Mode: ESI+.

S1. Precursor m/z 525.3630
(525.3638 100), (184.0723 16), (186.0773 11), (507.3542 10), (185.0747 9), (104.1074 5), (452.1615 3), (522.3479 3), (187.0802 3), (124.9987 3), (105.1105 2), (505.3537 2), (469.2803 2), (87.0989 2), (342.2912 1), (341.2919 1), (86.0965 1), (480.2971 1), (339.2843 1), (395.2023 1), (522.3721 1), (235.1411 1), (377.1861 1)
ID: Neutral losses: H2O to 507.3542. Fragments with one fitting formula: 104.1074 C5H14NO+, 86.0965 C5H12N+. Often a marker: 104.1074 (choline); isomers are possible. It comes off at 109 s.

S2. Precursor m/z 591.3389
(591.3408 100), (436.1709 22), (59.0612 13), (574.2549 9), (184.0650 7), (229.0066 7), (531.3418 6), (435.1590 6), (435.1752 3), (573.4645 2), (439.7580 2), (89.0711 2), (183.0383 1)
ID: Fragments with one fitting formula: 89.0711 C3H9N2O+, 59.0612 C2H7N2+. It comes off at 110 s.

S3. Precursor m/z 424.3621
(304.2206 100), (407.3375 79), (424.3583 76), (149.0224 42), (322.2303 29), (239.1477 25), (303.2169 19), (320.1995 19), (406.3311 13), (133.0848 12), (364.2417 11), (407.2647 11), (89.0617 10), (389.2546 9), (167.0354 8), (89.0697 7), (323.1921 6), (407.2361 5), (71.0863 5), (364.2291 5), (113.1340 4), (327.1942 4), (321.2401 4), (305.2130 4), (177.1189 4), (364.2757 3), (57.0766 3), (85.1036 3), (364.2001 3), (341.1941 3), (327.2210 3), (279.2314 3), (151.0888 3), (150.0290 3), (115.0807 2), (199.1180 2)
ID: Neutral losses: NH3 to 407.3375. Fragments with one fitting formula: 71.0863 C5H11+. It comes off at 114 s.

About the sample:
Species: Homo sapiens
Sample: clinical group: control; material: plasma
Dataset: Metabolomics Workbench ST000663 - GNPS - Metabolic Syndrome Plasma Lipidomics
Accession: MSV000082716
